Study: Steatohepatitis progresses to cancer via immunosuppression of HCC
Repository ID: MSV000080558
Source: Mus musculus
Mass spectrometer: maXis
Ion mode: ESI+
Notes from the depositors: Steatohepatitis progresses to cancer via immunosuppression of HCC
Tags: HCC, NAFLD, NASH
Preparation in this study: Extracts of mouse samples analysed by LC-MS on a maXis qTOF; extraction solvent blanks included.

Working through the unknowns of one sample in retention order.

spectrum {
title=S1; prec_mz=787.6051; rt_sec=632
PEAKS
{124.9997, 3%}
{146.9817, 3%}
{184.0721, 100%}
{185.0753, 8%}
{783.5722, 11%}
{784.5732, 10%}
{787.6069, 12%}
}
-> Ion formula probably C44H85NO8P+. What was isolated is the M+1 isotope of that ion.

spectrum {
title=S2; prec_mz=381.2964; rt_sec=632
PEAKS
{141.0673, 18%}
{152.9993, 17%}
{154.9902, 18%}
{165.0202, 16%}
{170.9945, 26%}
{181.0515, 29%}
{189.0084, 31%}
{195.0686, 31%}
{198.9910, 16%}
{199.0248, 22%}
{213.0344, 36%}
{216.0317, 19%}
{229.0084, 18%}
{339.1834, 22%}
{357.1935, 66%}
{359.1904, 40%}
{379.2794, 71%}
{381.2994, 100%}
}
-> Ion formula probably C21H42NaO4+. A better scan would help confirm this.

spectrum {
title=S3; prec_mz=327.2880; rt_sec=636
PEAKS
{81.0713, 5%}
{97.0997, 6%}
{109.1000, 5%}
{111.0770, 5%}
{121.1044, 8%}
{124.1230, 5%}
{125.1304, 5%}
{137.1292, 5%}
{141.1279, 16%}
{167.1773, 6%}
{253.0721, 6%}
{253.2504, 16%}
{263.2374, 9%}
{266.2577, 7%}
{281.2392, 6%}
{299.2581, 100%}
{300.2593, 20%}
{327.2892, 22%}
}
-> Ion formula probably C20H39O3+.
Structure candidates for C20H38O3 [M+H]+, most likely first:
3% ethyl 3-pentadecyloxirane-2-carboxylate, CCCCCCCCCCCCCCCC1OC1C(=O)OCC
3% ethyl 8-(3-octyloxiran-2-yl)octanoate, CCCCCCCCC1OC1CCCCCCCC(=O)OCC
3% ethyl 3-oxooctadecanoate, CCCCCCCCCCCCCCCC(=O)CC(=O)OCC
3% ethyl 10-oxooctadecanoate, CCCCCCCCC(=O)CCCCCCCCC(=O)OCC
88% none of these

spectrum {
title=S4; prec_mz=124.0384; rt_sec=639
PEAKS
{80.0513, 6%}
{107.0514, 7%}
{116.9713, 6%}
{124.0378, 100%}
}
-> Ion formula probably C6H6NO2+.

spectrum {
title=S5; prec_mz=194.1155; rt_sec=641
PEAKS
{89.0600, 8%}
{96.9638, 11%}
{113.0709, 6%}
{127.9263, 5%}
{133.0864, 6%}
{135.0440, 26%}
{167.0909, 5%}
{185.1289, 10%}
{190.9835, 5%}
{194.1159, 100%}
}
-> Ion formula probably C11H16NO2+. A better scan would help confirm this.

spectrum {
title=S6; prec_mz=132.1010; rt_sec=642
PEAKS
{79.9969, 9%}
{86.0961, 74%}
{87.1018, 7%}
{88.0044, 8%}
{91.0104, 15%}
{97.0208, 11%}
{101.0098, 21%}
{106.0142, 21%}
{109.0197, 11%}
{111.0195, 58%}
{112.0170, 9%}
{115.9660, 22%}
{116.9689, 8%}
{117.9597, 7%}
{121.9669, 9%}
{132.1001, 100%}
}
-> Likely formula C6H13NO2 ([M+H]+, ion C6H14NO2+).

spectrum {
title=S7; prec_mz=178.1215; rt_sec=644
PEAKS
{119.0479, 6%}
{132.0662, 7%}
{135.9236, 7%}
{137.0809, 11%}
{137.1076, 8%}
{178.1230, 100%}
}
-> Ion formula probably C11H16NO+. A better scan would help confirm this.

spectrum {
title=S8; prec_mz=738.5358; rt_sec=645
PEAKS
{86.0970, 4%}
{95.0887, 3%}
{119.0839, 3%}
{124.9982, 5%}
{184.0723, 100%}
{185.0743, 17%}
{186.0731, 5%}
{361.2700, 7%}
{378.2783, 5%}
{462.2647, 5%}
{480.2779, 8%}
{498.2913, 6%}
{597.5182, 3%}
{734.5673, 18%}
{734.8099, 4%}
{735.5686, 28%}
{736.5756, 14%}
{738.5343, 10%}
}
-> Ion formula probably C42H77NO7P+. A better scan would help confirm this.

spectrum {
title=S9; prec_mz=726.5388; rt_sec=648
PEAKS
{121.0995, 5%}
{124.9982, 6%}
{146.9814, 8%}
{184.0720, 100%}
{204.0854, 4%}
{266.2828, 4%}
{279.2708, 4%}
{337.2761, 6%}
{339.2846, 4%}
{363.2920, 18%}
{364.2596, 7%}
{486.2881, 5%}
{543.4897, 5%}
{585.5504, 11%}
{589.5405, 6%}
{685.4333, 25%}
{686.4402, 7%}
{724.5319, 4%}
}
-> Ion formula probably C41H77NO7P+.

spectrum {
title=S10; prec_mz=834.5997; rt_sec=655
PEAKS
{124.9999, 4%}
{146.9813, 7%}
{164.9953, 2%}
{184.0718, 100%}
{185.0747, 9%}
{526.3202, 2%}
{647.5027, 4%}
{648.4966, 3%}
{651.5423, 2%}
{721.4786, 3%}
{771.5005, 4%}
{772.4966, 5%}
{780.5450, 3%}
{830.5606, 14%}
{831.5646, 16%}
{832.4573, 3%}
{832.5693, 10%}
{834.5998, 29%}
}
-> Likely the lipid PC 40:6 (C48H84NO8P, [M+H]+).

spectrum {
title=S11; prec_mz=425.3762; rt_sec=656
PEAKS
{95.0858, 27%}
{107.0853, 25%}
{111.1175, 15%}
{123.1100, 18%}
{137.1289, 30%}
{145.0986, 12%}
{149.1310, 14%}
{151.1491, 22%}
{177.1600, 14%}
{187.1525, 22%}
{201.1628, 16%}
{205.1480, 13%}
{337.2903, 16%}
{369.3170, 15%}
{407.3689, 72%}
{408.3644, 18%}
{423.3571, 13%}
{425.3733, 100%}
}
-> Composition C30H49O+; not identified further.

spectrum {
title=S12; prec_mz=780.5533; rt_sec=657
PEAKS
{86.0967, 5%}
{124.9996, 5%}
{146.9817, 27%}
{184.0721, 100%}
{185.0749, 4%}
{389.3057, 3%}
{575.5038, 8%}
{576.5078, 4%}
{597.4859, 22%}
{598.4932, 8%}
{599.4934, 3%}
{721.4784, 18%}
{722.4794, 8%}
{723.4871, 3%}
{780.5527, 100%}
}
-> Ion formula probably C42H80NNaO8P+.

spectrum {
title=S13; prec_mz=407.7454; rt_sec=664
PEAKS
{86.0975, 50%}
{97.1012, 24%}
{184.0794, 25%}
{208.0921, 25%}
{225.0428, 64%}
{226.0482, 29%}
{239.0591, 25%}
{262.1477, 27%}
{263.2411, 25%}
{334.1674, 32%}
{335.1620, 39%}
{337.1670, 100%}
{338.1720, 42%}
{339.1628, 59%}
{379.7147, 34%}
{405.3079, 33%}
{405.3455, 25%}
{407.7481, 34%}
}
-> Mass differences fit C2H4 to 379.7147. Low-mass fragments fit 97.1012 C7H13+.

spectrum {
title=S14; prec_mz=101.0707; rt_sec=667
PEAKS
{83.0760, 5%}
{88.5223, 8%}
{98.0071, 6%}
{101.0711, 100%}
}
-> Ion formula probably C4H9N2O+. A better scan would help confirm this.

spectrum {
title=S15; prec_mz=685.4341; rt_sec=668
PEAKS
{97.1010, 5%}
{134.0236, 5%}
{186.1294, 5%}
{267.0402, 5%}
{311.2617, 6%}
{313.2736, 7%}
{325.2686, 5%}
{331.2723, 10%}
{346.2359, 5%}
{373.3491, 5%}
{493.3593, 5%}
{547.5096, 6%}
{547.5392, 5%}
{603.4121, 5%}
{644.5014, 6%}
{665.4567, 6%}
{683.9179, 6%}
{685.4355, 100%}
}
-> Composition C42H63NaO4P+; not identified further. This ion alone may not settle the call.

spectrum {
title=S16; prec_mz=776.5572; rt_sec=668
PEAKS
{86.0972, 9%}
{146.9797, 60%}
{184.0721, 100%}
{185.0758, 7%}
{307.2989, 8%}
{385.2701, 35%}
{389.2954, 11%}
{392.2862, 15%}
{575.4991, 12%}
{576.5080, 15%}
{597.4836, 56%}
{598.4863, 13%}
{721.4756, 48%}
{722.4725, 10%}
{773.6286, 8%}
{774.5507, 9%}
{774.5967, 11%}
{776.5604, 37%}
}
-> Ion formula probably C45H79NO7P+.

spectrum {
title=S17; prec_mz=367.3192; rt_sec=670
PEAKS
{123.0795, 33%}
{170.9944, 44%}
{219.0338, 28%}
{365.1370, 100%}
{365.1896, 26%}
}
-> Ion formula probably C21H44NaO3+. A better scan would help confirm this.

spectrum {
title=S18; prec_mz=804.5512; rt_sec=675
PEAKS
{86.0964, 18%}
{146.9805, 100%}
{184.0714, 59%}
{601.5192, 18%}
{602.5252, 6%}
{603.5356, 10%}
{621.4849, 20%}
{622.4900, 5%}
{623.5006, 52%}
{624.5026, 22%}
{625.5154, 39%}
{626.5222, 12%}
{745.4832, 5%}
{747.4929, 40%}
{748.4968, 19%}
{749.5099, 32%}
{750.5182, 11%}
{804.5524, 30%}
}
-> Ion formula probably C46H79NO8P+. Class: Glycerophospholipids. A better scan would help confirm this.

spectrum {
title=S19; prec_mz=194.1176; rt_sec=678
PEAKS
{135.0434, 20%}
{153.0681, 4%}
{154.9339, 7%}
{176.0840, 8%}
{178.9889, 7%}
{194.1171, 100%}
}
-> Composition C11H16NO2+; not identified further.

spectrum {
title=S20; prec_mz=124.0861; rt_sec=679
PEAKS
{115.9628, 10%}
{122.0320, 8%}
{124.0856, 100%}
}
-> Ion formula probably C6H10N3+. A better scan would help confirm this.

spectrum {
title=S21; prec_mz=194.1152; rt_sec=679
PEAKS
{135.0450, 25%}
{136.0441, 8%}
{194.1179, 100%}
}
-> Ion formula probably C11H16NO2+. A better scan would help confirm this.

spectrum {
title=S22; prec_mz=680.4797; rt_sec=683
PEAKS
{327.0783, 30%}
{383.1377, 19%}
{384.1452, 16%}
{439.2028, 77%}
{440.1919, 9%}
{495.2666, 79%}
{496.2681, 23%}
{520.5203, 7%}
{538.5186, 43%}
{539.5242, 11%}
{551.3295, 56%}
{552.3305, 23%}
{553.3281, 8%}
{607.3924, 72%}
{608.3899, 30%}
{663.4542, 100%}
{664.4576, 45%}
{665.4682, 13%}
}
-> [M+NH4]+ of C42H63O4P, probably Tris(2,4-di-tert-butylphenyl)phosphate, CC(C)(C)c1ccc(OP(=O)(Oc2ccc(C(C)(C)C)cc2C(C)(C)C)Oc2ccc(C(C)(C)C)cc2C(C)(C)C)c(C(C)(C)C)c1.
Structure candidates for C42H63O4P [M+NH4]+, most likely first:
82% Tris(2,4-di-tert-butylphenyl)phosphate, CC(C)(C)c1ccc(OP(=O)(Oc2ccc(C(C)(C)C)cc2C(C)(C)C)Oc2ccc(C(C)(C)C)cc2C(C)(C)C)c(C(C)(C)C)c1
18% none of these

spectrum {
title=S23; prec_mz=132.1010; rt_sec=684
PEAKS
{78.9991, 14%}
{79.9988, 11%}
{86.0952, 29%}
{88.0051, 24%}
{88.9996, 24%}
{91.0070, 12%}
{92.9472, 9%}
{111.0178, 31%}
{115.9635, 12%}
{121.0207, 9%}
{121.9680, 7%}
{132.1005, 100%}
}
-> Likely formula C6H13NO2 ([M+H]+, ion C6H14NO2+).

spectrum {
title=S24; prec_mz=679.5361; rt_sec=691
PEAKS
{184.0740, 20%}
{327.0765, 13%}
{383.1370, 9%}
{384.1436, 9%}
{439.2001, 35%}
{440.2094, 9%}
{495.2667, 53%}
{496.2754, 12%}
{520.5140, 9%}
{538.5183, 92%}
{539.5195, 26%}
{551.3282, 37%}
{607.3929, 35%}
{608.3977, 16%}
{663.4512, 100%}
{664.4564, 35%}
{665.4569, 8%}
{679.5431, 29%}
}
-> Ion formula probably C36H76N2O7P+. Some main peaks are unassigned, so the spectrum may be mixed.

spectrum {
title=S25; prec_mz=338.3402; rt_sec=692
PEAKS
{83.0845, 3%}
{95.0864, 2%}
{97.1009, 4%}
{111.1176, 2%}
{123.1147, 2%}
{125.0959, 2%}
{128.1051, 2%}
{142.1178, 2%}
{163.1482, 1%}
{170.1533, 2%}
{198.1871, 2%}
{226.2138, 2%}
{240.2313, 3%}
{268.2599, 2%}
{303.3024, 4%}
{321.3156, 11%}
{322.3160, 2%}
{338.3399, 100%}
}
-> A weak lead: FA 22:1 amide, C22H43NO, [M+H]+.
